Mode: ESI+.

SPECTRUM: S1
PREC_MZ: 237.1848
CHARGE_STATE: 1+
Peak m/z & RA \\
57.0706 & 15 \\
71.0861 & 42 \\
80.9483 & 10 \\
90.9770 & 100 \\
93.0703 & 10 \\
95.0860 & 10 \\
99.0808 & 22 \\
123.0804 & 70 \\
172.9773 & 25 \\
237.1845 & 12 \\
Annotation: Ion C15H25O2+, likely [M+H]+ of C15H24O2; structure open. Elutes at 317 s.
Peak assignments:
237.1845: precursor
123.0804: C8H11O+
99.0808: C6H11O+
95.0860: C7H11+
93.0703: C7H9+
71.0861: C5H11+
57.0706: C4H9+
Chance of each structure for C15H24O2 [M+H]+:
3,5-Di-tert-butyl-4-hydroxybenzyl alcohol, CC(C)(C)c1cc(CO)cc(C(C)(C)C)c1O (0.09)
Geranyl tiglate, CC=C(C)C(=O)OCC=C(C)CCC=C(C)C (0.06)
2,6-di-tert-butyl-4-methoxyphenol, COc1cc(C(C)(C)C)c(O)c(C(C)(C)C)c1 (0.06)
something else (0.79)

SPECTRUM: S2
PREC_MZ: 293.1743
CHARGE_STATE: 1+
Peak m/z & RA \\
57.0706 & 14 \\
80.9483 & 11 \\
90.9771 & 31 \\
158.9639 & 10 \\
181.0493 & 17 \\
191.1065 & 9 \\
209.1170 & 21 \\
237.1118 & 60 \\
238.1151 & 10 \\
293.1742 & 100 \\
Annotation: Ion C17H25O4+, likely [M+H]+ of C17H24O4; structure open. A better scan would help confirm this. Elutes at 334 s.
Peak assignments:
293.1742: precursor
237.1118: C13H17O4+ (loss of C4H8)
209.1170: C12H17O3+ (loss of C5H8O)
191.1065: C12H15O2+
181.0493: C9H9O4+
57.0706: C4H9+

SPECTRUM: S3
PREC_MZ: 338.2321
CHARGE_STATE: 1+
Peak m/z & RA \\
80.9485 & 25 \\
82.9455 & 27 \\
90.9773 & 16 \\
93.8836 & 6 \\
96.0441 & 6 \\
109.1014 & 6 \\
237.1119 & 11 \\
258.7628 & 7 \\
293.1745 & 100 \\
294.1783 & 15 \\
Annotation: Tentative composition C19H32NO4+. Elutes at 335 s.
Peak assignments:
293.1745: C17H25O4+ (loss of C2H7N)
237.1119: C13H17O4+
109.1014: C8H13+
96.0441: C5H6NO+

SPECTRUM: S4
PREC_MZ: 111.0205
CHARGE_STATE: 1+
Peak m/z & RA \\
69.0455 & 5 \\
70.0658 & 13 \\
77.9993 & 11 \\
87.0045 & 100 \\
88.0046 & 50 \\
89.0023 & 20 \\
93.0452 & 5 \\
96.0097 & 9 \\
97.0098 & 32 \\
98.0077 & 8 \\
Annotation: Unknown. Elutes at 359 s.

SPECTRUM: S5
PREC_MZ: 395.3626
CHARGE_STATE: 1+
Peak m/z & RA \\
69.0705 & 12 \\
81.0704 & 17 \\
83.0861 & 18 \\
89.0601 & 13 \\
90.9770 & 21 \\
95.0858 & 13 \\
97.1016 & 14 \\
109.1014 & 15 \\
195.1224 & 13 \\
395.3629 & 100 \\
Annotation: The ion is C24H47N2O2+. Elutes at 399 s.
Peak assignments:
395.3629: precursor
109.1014: C8H13+
97.1016: C7H13+
95.0858: C7H11+
83.0861: C6H11+
81.0704: C6H9+
69.0705: C5H9+

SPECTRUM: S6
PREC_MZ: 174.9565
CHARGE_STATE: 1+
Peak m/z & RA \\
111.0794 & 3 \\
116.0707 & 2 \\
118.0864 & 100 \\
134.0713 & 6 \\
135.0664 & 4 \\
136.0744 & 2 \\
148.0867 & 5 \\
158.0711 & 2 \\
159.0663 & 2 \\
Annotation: Likely inorganic or metal-containing ion. A better scan would help confirm this. Elutes at 496 s.

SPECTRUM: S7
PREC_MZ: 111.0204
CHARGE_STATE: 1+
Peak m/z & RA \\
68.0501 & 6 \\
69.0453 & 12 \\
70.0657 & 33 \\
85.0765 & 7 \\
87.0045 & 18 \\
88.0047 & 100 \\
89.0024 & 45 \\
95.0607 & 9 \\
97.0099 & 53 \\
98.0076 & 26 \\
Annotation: No confident match or formula. Elutes at 496 s.

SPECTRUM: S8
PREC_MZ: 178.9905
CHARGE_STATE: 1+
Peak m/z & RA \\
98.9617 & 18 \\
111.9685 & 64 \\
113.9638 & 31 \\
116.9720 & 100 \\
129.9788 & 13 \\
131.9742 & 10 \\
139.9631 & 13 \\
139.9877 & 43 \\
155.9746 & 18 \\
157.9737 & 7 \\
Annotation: Likely inorganic or metal-containing ion. Elutes at 499 s.

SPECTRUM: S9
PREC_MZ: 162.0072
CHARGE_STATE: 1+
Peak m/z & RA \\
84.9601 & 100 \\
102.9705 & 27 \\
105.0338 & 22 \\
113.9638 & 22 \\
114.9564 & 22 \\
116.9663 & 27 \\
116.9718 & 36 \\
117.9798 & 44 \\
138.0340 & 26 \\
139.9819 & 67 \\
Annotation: Likely inorganic or metal-containing ion. Elutes at 532 s.

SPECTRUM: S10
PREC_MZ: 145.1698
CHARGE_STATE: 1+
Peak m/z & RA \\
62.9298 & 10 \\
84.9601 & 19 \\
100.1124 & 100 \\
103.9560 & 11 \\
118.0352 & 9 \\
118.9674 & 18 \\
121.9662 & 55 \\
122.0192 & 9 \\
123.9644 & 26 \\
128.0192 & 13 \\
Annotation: Ion C8H21N2+, likely [M+H]+ of C8H20N2; structure open. Some main peaks are unassigned, so the spectrum may be mixed. Elutes at 539 s.

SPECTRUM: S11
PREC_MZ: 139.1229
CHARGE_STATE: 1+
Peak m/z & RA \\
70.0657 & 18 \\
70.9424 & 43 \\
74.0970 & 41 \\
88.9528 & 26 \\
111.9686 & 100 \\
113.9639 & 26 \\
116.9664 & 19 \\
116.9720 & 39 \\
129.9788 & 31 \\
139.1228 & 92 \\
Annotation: Tentative composition C8H15N2+. This spectrum alone may not be enough to confirm it. Some main peaks are unassigned, so the spectrum may be mixed. Elutes at 562 s.

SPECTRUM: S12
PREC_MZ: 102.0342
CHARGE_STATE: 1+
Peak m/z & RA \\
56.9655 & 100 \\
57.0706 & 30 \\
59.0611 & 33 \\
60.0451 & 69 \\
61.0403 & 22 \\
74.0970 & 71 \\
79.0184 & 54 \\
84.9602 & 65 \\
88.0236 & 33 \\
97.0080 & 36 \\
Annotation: Unknown. Elutes at 575 s.

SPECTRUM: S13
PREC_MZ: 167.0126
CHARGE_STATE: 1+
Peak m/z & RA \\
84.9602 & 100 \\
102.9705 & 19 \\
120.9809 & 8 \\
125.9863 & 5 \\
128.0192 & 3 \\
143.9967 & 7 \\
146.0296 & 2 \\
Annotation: Likely inorganic or metal-containing ion. Elutes at 592 s.

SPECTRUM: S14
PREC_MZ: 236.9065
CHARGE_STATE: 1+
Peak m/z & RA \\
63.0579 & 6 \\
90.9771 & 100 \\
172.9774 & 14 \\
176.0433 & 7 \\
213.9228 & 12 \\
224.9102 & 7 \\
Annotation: Likely inorganic or metal-containing ion. Elutes at 600 s.

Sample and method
Sample origin: Homo sapiens
MS platform: Q Exactive
This injection: material: blood plasma
Dataset: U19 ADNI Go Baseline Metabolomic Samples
